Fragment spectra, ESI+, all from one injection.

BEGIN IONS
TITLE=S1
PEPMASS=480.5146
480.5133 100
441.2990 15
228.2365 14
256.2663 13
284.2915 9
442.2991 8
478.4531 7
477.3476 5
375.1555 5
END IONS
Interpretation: Best ion formula, uncertain: C32H66NO+. RT = 626 s

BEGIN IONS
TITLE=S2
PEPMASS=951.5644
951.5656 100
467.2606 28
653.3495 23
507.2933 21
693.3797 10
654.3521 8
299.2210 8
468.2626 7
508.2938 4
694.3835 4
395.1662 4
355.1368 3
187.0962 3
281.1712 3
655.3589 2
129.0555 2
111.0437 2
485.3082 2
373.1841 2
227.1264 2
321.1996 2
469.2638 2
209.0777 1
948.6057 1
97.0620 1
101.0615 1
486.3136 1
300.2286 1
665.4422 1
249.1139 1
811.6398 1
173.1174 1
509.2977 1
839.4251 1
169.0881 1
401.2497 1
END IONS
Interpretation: Assigned ions: 281.1712 C14H26NaO4+, 187.0962 C9H15O4+. Best ion formula, uncertain: C49H84NaO16+. Estimated probability 0.53. RT = 634 s

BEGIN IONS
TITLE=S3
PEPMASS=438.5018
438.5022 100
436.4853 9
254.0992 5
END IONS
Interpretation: Best ion formula, uncertain: C30H64N+. A better scan would help confirm this. RT = 643 s

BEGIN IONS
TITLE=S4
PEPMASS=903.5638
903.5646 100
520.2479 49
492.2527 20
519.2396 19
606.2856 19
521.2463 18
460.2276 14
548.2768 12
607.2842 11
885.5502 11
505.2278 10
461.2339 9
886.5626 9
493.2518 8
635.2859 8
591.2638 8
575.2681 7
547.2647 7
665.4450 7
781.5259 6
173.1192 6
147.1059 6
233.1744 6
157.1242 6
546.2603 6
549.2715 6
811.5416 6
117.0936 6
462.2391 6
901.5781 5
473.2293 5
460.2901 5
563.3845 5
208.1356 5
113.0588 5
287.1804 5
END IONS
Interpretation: Best ion formula, uncertain: C55H75N4O7+. Likely class: Tetrapyrroles and derivatives. A better scan would help confirm this. Estimated probability 0.75. RT = 648 s

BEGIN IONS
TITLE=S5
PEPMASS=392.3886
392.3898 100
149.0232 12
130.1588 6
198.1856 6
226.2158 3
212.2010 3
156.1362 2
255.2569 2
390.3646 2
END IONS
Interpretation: C26H50NO+; most likely C26H49NO as [M+H]+. No structure assigned. Estimated probability 0.80. RT = 649 s.
Candidates for C26H49NO [M+H]+, with the chance of each: N-octyloctadeca-9,12-dienamide, CCCCCC=CCC=CCCCCCCCC(=O)NCCCCCCCC, p=0.30; N,N-dibutyloctadeca-9,12-dienamide, CCCCCC=CCC=CCCCCCCCC(=O)N(CCCC)CCCC, p=0.24; not listed, p=0.46

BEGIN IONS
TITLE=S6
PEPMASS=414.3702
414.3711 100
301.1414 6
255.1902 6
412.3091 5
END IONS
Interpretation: The ion is C26H49NNaO+. This ion alone may not settle the call. RT = 650 s

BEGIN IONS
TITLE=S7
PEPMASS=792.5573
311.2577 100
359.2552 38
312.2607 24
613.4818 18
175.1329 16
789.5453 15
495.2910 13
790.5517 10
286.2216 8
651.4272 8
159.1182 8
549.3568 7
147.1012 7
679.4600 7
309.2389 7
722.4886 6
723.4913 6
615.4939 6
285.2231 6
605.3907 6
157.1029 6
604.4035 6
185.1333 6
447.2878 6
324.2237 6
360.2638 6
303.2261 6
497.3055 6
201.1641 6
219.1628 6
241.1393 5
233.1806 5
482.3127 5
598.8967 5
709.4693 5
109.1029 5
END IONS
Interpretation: Probably PA 42:7, C45H75O8P, as [M+NH4]+. Estimated probability 0.74. RT = 650 s

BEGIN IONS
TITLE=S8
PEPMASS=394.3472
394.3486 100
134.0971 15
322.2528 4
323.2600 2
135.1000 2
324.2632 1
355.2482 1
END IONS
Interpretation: Likely DODPA, CC(C)(C)CC(C)(C)c1ccc(Nc2ccc(C(C)(C)CC(C)(C)C)cc2)cc1 (C28H43N, [M+H]+). Estimated probability 0.71. RT = 658 s.
Candidates for C28H43N [M+H]+, with the chance of each: DODPA, CC(C)(C)CC(C)(C)c1ccc(Nc2ccc(C(C)(C)CC(C)(C)C)cc2)cc1, p=0.71; CCCCCC(C)(C)c1ccc(Nc2ccc(C(C)(C)CCCCC)cc2)cc1, p=0.12; CCC(C)(C)C(C)(C)c1ccc(Nc2ccc(C(C)(C)C(C)(C)CC)cc2)cc1, p=0.04; not listed, p=0.13

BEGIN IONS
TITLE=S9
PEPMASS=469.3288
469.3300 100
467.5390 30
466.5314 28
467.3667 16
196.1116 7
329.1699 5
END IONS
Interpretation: The ion is C28H46NaO4+. This ion alone may not settle the call. RT = 664 s

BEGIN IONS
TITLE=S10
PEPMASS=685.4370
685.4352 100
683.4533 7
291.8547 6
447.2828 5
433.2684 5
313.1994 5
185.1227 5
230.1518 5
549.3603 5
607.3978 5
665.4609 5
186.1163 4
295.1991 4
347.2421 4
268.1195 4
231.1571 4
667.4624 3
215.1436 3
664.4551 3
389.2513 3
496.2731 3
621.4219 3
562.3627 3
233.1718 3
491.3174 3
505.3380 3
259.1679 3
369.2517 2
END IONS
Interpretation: Best ion formula, uncertain: C42H63NaO4P+. This ion alone may not settle the call. RT = 673 s

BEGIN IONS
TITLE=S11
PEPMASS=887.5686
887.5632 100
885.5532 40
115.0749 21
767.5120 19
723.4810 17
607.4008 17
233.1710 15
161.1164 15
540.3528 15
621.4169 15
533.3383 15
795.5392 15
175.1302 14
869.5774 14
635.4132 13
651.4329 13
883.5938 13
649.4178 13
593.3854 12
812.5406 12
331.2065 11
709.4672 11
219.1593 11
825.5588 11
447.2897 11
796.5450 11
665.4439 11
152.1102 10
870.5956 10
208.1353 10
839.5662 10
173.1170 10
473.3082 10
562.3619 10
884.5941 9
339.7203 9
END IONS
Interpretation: Best ion formula, uncertain: C55H75N4O6+. A better scan would help confirm this. Estimated probability 0.73. RT = 689 s

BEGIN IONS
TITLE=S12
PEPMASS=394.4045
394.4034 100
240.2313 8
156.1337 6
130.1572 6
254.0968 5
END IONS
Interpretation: The ion is C26H52NO+. A better scan would help confirm this. RT = 692 s

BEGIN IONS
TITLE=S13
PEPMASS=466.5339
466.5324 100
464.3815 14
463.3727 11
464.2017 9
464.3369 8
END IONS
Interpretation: Best ion formula, uncertain: C32H68N+. A better scan would help confirm this. RT = 719 s

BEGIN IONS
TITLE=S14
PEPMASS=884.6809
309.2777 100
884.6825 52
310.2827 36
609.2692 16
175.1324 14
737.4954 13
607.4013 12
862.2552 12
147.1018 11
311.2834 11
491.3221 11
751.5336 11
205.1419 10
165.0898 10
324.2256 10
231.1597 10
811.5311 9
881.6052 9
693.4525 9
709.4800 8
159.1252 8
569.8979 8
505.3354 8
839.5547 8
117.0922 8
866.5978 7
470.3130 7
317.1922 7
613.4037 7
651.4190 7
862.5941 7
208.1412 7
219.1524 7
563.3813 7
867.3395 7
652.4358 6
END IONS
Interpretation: C50H94NO11+; most likely C50H90O11 as [M+NH4]+. No structure assigned. A better scan would help confirm this. Estimated probability 0.75. RT = 728 s.
Candidates for C50H90O11 [M+NH4]+, with the chance of each: CCCCCCCCC=CCCCCCCCC(=O)OCCOCCOCCOCCOCCOCCOCCOCCOCCOc1ccc(CCCCCCCC)cc1 (in silico), p=0.14; not listed, p=0.86

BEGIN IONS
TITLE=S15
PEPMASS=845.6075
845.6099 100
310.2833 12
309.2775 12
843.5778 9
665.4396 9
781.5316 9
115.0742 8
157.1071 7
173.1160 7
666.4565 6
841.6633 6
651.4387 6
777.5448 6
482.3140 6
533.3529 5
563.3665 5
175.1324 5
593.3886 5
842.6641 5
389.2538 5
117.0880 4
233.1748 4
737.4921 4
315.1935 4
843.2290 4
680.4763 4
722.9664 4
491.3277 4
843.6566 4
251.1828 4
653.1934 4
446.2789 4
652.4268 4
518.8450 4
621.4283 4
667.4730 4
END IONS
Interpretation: Best ion formula, uncertain: C48H86NaO10+. This ion alone may not settle the call. RT = 730 s

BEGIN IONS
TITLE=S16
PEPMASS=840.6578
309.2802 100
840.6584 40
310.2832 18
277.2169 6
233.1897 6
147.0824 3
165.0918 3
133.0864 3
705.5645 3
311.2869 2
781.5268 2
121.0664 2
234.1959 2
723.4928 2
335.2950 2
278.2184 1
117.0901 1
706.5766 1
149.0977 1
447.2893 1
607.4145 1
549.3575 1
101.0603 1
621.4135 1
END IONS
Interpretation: C48H90NO10+; most likely C48H86O10 as [M+NH4]+. No structure assigned. Estimated probability 0.75. RT = 733 s.
Candidates for C48H86O10 [M+NH4]+, with the chance of each: CCCCCCCCC=CCCCCCCCC(=O)OCCOCCOCCOCCOCCOCCOCCOCCOc1ccc(CCCCCCCC)cc1 (in silico), p=0.22; not listed, p=0.78

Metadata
Organism: Cyanobacteria
Acquired on: maXis
Study: Cyanobacteria Plate 32 33 34
